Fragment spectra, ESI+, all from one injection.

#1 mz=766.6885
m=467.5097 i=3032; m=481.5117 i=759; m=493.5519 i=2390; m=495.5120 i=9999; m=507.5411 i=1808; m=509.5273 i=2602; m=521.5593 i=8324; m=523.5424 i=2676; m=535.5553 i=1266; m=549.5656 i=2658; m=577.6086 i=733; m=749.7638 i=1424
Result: Composition C47H92NO6+; not identified further. A better scan would help confirm this. RT 68.6 min.

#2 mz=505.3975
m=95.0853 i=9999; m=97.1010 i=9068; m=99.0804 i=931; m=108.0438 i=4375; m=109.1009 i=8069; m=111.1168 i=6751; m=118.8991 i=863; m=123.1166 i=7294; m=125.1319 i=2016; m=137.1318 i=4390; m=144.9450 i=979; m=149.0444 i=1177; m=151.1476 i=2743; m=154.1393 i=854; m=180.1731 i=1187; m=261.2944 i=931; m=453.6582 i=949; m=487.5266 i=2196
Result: Small ions: 151.1476 C11H19+, 125.1319 C9H17+, 123.1166 C9H15+, 111.1168 C8H15+, 109.1009 C8H13+, 97.1010 C7H13+, 95.0853 C7H11+. Candidate ion formulas, none certain: C30H53N2O4+, score 0.24. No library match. RT 68.7 min.

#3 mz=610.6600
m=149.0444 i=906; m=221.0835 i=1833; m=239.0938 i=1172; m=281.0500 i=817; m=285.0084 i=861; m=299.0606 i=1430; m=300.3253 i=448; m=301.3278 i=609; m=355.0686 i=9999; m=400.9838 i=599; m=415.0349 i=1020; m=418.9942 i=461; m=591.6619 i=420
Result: Likely siloxane background ion. RT 68.7 min.

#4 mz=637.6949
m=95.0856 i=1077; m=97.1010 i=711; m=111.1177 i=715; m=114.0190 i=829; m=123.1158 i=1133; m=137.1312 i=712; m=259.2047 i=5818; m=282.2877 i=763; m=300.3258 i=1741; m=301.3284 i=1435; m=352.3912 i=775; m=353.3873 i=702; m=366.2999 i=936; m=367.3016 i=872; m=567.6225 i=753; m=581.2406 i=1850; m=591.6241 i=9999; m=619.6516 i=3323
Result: Small ions: 114.0190 C4H4NO3+, 111.1177 C8H15+, 97.1010 C7H13+, 95.0856 C7H11+. No confident formula. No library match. RT 68.8 min.

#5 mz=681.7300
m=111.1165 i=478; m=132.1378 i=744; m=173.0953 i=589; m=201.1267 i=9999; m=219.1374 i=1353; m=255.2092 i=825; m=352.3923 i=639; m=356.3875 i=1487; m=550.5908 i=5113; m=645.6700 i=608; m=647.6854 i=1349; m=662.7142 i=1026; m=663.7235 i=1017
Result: Mass differences fit H2O to 663.7235. Small ions: 132.1378 C7H18NO+. No confident formula. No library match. RT 68.8 min.

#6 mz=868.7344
m=285.2339 i=738; m=521.5248 i=1191 [C35H69O2+]; m=547.5712 i=1854; m=549.5834 i=8227; m=569.5319 i=1423 [C39H69O2+]; m=571.5948 i=427; m=573.5309 i=760; m=575.5959 i=1081; m=595.5738 i=1654; m=597.5721 i=2737; m=603.5931 i=1402; m=623.5999 i=1500 [C40H79O4+]; m=833.8273 i=602; m=851.1799 i=1431; m=851.8556 i=9999
Result: Tentative composition C55H98NO6+. RT 68.8 min.

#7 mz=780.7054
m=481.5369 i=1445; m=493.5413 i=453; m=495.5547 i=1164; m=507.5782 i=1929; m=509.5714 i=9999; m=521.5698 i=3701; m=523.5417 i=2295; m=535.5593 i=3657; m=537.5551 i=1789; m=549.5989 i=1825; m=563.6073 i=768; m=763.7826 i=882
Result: Composition C48H94NO6+; not identified further. A better scan would help confirm this. RT 68.9 min.

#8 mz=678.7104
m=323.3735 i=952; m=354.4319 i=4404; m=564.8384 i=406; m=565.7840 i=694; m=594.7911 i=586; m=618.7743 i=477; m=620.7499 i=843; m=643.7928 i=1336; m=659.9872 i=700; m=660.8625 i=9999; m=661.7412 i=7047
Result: Composition C45H92NO2+; not identified further. A better scan would help confirm this. RT 69.0 min.

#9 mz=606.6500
m=97.1010 i=175 [C7H13+]; m=111.1165 i=116 [C8H15+]; m=284.2939 i=2353 [C18H38NO+]; m=294.3149 i=118 [C20H40N+]; m=300.3252 i=912 [C19H42NO+]; m=312.3251 i=112 [C20H42NO+]; m=340.3564 i=2107 [C22H46NO+]; m=350.3774 i=102 [C24H48N+]; m=356.3874 i=666 [C23H50NO+]; m=606.6541 i=9999 [C41H84NO+ (precursor)]
Result: Tentative composition C41H84NO+. RT 69.0 min.
Candidates for C41H83NO [M+H]+, with the chance of each: CCCCCCCCCCCCCCCCCCCCCC(=O)NCCCCCCCCCCCCCCCCCCC (in silico), p=0.07 | CCCCCCCCCCCCCCCCCCCCCCCNC(=O)CCCCCCCCCCCCCCCCC (in silico), p=0.05 | other, p=0.88

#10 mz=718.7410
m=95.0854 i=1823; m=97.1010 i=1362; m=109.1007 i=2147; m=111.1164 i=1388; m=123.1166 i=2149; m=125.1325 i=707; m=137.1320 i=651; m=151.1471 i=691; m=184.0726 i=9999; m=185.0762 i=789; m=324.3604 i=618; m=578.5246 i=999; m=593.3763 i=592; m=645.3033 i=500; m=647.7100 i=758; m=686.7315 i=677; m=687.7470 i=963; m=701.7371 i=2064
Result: Small ions: 137.1320 C10H17+, 125.1325 C9H17+, 123.1166 C9H15+, 111.1164 C8H15+, 109.1007 C8H13+, 97.1010 C7H13+, 95.0854 C7H11+. No confident formula. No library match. RT 69.0 min.

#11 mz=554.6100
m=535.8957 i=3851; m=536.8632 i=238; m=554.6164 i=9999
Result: Likely inorganic or metal-containing ion. RT 69.1 min.

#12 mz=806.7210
m=507.5363 i=1587; m=509.5553 i=909; m=521.5476 i=1893; m=533.5924 i=687; m=535.5479 i=9999 [C36H71O2+]; m=536.1976 i=462; m=547.5411 i=1953 [C37H71O2+]; m=549.5710 i=2141; m=561.5585 i=1115 [C38H73O2+]; m=563.5651 i=1460; m=575.5789 i=674 [C39H75O2+]; m=789.8448 i=993
Result: Ion C50H96NO6+, likely [M+NH4]+ of C50H92O6; structure open. Likely class: Glycerolipids. A better scan would help confirm this. RT 69.2 min.

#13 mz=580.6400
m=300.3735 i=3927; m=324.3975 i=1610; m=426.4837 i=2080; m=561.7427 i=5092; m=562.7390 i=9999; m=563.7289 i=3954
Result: Likely inorganic or metal-containing ion. RT 69.2 min.

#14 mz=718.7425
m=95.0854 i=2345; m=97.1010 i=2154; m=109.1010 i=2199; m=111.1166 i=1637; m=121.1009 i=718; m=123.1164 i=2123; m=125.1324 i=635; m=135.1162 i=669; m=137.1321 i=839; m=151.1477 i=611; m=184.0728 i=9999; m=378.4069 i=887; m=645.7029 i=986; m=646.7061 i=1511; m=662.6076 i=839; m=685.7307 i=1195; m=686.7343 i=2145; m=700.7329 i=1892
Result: Mass differences fit H2O to 700.7329. Small ions: 151.1477 C11H19+, 137.1321 C10H17+, 125.1324 C9H17+, 123.1164 C9H15+, 121.1009 C9H13+, 111.1166 C8H15+, 109.1010 C8H13+, 97.1010 C7H13+, 95.0854 C7H11+. No confident formula. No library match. RT 69.2 min.

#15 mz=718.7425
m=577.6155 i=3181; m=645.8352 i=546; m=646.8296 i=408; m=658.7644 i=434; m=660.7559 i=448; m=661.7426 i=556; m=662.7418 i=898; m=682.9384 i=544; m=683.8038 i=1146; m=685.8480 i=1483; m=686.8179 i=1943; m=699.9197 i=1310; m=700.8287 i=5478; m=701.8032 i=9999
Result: Tentative composition C48H96NO2+. A better scan would help confirm this. Much of the strong signal is not assigned to this ion. RT 69.2 min.

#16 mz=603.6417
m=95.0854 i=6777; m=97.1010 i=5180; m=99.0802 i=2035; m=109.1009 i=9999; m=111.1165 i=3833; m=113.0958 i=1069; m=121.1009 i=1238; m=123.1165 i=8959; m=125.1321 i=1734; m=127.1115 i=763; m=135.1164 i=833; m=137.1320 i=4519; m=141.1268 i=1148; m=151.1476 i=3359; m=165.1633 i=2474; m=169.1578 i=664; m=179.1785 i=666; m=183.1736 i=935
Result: Candidate ion formulas, none certain: C42H83O+, score 0.67. The first would be C42H82O as [M+H]+. Assuming C42H83O+: assigned ions: 183.1736 C12H23O+, 179.1785 C13H23+, 169.1578 C11H21O+, 165.1633 C12H21+, 151.1476 C11H19+, 141.1268 C9H17O+, 137.1320 C10H17+, 135.1164 C10H15+, 127.1115 C8H15O+, 125.1321 C9H17+, 123.1165 C9H15+, 121.1009 C9H13+, 113.0958 C7H13O+, 111.1165 C8H15+, 109.1009 C8H13+, 99.0802 C6H11O+, 97.1010 C7H13+, 95.0854 C7H11+. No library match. RT 69.3 min.

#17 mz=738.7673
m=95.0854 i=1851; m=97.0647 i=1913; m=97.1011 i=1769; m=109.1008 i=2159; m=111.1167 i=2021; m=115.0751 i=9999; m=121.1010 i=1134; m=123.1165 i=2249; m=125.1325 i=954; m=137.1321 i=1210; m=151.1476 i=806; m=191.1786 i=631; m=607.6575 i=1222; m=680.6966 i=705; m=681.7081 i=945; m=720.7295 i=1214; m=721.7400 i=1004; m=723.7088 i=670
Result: Mass differences fit NH3 to 721.7400. Candidate ion formulas, none certain: C48H100NO3+, score 0.68. Assuming C48H100NO3+: fragment formulas: 721.7400 C48H97O3+, 681.7081 C45H93O3+, 191.1786 C14H23+, 151.1476 C11H19+, 137.1321 C10H17+, 125.1325 C9H17+, 123.1165 C9H15+, 121.1010 C9H13+, 115.0751 C6H11O2+, 111.1167 C8H15+, 109.1008 C8H13+, 97.1011 C7H13+, 97.0647 C6H9O+, 95.0854 C7H11+. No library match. RT 69.3 min.

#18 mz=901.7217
m=599.6284 i=690; m=619.6211 i=668 [C45H79+]; m=621.5962 i=9999; m=622.5695 i=796; m=623.6092 i=596; m=884.0198 i=473
Result: Tentative composition C57H98NaO6+. RT 69.4 min.

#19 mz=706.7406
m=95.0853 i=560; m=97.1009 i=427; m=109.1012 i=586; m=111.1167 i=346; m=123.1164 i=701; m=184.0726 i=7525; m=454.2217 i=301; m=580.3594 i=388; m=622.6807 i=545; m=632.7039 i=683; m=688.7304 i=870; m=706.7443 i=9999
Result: Mass differences fit H2O to 688.7304. Small ions: 123.1164 C9H15+, 109.1012 C8H13+, 97.1009 C7H13+, 95.0853 C7H11+. No confident formula. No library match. RT 69.4 min.

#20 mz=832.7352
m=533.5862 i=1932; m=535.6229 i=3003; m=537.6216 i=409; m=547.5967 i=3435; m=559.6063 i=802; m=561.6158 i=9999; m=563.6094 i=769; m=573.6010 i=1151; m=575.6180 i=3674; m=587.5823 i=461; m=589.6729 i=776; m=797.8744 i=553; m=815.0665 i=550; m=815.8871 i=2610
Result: Tentative composition C52H98NO6+. RT 69.5 min.

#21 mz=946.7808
m=311.2742 i=440 [C23H35+]; m=313.3234 i=444; m=339.3388 i=405; m=597.6311 i=468 [C43H81+]; m=599.6581 i=2068; m=601.6281 i=9999 [C42H81O+]; m=623.6471 i=782 [C45H83+]; m=625.6385 i=4987; m=627.6984 i=2087; m=647.6228 i=1804; m=649.6276 i=1050 [C46H81O+]; m=673.6410 i=1289; m=911.8962 i=880; m=929.2350 i=1171; m=929.9443 i=9652
Result: Tentative composition C61H104NO6+. Likely class: Glycerolipids. RT 69.5 min.

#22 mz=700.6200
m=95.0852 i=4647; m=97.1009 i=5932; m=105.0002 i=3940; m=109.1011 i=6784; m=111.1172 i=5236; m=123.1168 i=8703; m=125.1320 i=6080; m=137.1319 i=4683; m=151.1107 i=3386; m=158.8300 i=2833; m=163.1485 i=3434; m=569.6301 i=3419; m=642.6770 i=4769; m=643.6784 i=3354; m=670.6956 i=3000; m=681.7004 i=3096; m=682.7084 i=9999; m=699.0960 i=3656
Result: Small ions: 163.1485 C12H19+, 137.1319 C10H17+, 125.1320 C9H17+, 123.1168 C9H15+, 111.1172 C8H15+, 109.1011 C8H13+, 97.1009 C7H13+, 95.0852 C7H11+. No confident formula. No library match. RT 69.5 min.

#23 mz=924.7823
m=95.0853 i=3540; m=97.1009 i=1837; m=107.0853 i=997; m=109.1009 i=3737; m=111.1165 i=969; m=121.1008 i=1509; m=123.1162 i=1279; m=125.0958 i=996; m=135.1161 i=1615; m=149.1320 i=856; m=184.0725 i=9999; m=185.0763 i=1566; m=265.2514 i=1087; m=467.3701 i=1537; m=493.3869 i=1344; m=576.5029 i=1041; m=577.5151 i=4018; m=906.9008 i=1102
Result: Small ions: 149.1320 C11H17+, 121.1008 C9H13+, 111.1165 C8H15+, 109.1009 C8H13+, 107.0853 C8H11+, 97.1009 C7H13+, 95.0853 C7H11+. No confident formula. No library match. RT 69.5 min.

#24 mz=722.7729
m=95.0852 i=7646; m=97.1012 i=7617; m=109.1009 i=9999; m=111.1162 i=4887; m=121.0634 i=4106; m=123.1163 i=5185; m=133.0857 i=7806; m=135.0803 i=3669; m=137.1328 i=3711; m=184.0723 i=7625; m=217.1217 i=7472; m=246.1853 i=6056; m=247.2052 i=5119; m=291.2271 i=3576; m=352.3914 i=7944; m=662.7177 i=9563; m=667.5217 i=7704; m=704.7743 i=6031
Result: Small ions: 137.1328 C10H17+, 123.1163 C9H15+, 111.1162 C8H15+, 109.1009 C8H13+, 97.1012 C7H13+, 95.0852 C7H11+. No confident formula. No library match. RT 69.6 min.

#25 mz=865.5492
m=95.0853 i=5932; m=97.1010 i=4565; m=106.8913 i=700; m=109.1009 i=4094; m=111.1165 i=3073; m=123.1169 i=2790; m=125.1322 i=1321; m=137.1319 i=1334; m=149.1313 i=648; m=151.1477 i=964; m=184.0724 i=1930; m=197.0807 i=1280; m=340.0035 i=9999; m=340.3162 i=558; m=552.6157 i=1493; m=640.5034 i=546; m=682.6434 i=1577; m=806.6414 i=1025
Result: Small ions: 151.1477 C11H19+, 125.1322 C9H17+, 123.1169 C9H15+, 111.1165 C8H15+, 109.1009 C8H13+, 97.1010 C7H13+, 95.0853 C7H11+. No confident formula. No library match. RT 69.6 min.

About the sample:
Species: Homo sapiens
MS platform: LTQ Orbitrap Velos
Preparation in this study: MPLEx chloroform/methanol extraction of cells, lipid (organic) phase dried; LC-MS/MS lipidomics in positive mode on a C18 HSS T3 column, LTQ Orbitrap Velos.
This injection: treatment: icMERS-CoV infection; material: primary lung fibroblasts; time: 0 h; method: lipidomics LC-MS/MS, HSST3 column, positive mode
Dataset: Primary human fibroblasts Lipidome response to an icMERS coronavirus (GNPS)
